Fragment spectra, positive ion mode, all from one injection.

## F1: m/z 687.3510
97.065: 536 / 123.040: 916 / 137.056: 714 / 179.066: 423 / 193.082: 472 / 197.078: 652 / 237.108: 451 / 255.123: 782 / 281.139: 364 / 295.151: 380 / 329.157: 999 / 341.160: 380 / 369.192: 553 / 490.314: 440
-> Small ions: 97.065 C6H9O+. Retention time: 360 s.

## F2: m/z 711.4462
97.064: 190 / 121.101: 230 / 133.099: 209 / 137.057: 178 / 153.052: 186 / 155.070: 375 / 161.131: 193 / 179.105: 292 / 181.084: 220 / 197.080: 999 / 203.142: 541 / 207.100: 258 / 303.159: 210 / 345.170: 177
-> Small ions: 121.101 C9H13+, 97.064 C6H9O+. Retention time: 363 s.

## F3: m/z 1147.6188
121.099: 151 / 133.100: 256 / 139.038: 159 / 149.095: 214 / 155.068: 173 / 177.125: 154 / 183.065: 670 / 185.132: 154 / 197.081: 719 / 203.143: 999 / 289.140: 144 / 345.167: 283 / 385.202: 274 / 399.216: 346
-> Small ions: 139.038 C7H7O3+. Retention time: 366 s.

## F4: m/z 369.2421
97.065: 999 C6H9O+ / 133.101: 457 C10H13+ / 135.116: 564 C10H15+ / 145.100: 562 C11H13+ / 157.100: 502 C12H13+ / 159.116: 549 C12H15+ / 161.095: 602 C11H13O+ / 171.114: 508 / 173.132: 568 C13H17+ (loss of C11H16O3) / 174.103: 398 C12H14O+• / 179.106: 453 C11H15O2+ (loss of C13H18O) / 187.147: 589 C14H19+ (loss of C10H14O3) / 249.150: 686 / 308.293: 433
-> Tentative composition C24H33O3+. (p = 0.84). Retention time: 370 s.

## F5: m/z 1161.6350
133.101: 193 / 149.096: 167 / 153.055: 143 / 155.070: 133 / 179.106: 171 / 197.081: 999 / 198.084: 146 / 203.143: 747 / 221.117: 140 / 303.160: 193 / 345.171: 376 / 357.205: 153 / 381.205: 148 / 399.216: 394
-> Small ions: 155.070 C8H11O3+, 149.096 C10H13O+. Retention time: 374 s.

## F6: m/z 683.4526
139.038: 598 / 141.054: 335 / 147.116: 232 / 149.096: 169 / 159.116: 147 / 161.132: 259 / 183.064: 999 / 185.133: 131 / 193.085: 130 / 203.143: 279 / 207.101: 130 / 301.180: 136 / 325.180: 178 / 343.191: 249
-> Small ions: 161.132 C12H17+, 159.116 C12H15+, 149.096 C10H13O+, 147.116 C11H15+, 141.054 C7H9O3+, 139.038 C7H7O3+. Retention time: 397 s.

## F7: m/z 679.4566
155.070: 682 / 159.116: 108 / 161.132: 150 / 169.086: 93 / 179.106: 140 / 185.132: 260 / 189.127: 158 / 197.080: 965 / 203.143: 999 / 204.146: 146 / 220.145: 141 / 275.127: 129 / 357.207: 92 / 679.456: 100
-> Small ions: 169.086 C9H13O3+, 159.116 C12H15+, 155.070 C8H11O3+. Retention time: 405 s.

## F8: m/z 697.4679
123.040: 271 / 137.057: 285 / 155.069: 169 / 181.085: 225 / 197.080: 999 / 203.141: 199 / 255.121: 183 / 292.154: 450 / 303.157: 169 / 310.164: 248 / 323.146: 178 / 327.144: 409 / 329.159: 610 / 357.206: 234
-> Small ions: 155.069 C8H11O3+. Retention time: 406 s.

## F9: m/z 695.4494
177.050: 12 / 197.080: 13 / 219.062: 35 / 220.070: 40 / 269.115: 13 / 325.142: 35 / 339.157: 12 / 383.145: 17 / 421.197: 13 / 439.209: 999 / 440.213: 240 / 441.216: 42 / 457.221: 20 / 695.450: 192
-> C40H64NaO8+; most likely C40H64O8 as [M+Na]+. No structure assigned. Retention time: 417 s.

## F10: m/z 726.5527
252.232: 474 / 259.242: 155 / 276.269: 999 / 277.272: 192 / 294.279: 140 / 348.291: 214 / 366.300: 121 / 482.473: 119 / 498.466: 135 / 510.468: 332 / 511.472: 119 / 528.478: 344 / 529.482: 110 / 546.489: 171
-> Composition C41H76NO9+; not identified further. Retention time: 419 s.

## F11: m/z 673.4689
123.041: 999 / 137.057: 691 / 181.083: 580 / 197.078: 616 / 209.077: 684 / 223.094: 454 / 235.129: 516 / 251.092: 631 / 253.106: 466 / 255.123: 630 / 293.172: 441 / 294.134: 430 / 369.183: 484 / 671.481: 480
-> Tentative composition C40H65O8+. This ion alone may not settle the call. Retention time: 420 s.

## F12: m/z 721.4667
176.045: 13 / 219.063: 31 / 220.070: 33 / 232.069: 10 / 311.125: 11 / 325.141: 30 / 339.158: 13 / 383.147: 15 / 421.198: 11 / 439.210: 999 C26H31O6+ / 440.214: 261 / 441.217: 38 / 457.220: 22 / 721.467: 190 C44H65O8+ precursor
-> Tentative composition C44H65O8+. (p = 0.81). Retention time: 420 s.

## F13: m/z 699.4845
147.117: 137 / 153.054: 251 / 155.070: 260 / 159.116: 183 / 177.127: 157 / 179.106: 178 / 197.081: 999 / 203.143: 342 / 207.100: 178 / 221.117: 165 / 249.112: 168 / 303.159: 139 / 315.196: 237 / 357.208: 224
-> Small ions: 159.116 C12H15+, 155.070 C8H11O3+, 153.054 C8H9O3+, 147.117 C11H15+. Retention time: 420 s.

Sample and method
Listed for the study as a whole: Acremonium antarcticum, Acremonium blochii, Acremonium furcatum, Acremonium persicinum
MS platform: impact HD
Preparation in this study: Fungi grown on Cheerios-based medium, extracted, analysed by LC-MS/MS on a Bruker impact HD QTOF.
Medium: Cheerios-based medium
Method: LC-MS/MS, Bruker impact HD
Dataset: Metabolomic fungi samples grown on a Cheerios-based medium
